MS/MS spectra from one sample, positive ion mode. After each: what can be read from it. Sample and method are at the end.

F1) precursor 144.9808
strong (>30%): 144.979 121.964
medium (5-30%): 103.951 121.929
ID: Likely inorganic or metal-containing ion. Estimated probability 0.80. Eluted at 8.6 min.

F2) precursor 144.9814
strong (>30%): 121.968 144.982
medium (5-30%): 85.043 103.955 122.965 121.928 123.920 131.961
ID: Ion formula probably C5H2N2NaS+. A better scan would help confirm this. Much of the strong signal is not assigned to this ion. Eluted at 8.6 min.

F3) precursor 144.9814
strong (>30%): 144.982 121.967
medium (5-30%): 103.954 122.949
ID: Ion formula probably C2H7ClO3P+. Much of the strong signal is not assigned to this ion. Eluted at 8.7 min.

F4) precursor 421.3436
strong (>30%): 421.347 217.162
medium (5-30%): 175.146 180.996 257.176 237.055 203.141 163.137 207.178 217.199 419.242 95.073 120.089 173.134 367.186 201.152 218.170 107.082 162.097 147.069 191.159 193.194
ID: Ion formula probably C30H45O+. A better scan would help confirm this. Eluted at 8.7 min.

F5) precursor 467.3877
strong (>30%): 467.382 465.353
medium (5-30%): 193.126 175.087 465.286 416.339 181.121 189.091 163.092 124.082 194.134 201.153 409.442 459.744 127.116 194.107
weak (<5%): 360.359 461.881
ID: Ion formula probably C30H52NaO2+. This ion alone may not settle the call. Eluted at 8.7 min.

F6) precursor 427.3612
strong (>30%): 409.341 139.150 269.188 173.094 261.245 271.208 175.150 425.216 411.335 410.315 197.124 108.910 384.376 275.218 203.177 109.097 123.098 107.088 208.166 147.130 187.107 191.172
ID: Ion formula probably C29H47O2+. A better scan would help confirm this. Eluted at 8.7 min.

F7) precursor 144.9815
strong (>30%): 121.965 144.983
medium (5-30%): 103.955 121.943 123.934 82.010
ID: The ion is C5H2N2NaS+. A better scan would help confirm this. Much of the strong signal is not assigned to this ion. Eluted at 8.8 min.

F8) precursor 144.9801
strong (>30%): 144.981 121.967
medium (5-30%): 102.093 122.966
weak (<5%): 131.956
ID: Ion formula probably C2H7ClO3P+. A better scan would help confirm this. Eluted at 8.8 min.

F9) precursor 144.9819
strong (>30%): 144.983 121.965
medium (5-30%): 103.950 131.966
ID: Ion formula probably C5H2N2NaS+. A better scan would help confirm this. Eluted at 9.2 min.

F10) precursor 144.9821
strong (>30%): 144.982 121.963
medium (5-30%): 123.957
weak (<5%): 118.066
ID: The ion is C5H2N2NaS+. A better scan would help confirm this. Eluted at 9.4 min.

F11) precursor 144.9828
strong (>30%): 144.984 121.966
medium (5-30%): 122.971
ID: Ion formula probably C5H2N2NaS+. A better scan would help confirm this. Eluted at 9.4 min.

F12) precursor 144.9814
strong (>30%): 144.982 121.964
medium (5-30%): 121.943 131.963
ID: Ion formula probably C2H7ClO3P+. Eluted at 9.4 min.

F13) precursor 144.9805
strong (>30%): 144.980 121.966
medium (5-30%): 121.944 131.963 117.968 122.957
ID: Likely inorganic or metal-containing ion. A better scan would help confirm this. Estimated probability 0.75. Eluted at 9.4 min.

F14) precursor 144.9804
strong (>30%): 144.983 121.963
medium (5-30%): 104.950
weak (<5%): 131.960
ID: Likely inorganic or metal-containing ion. A better scan would help confirm this. Estimated probability 0.76. Eluted at 9.5 min.

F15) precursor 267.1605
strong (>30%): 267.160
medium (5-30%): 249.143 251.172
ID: Ion formula probably C15H23O4+. A better scan would help confirm this. Eluted at 9.7 min.

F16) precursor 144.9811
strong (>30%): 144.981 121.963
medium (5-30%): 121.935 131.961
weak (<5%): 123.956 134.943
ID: Likely inorganic or metal-containing ion. Estimated probability 0.80. Eluted at 9.9 min.

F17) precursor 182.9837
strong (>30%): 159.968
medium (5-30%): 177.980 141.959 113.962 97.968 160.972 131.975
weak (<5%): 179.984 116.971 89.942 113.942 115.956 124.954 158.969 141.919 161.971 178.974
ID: Likely inorganic or metal-containing ion. Estimated probability 0.80. Eluted at 10.0 min.

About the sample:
Source given for the study: environmental samples
MS platform: maXis
Study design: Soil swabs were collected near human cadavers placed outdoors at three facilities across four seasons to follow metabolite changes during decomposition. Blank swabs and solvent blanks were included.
Setting: semi-arid steppe facility
Treatment: cadaver decomposition
Material: soil swab near human cadaver
Method: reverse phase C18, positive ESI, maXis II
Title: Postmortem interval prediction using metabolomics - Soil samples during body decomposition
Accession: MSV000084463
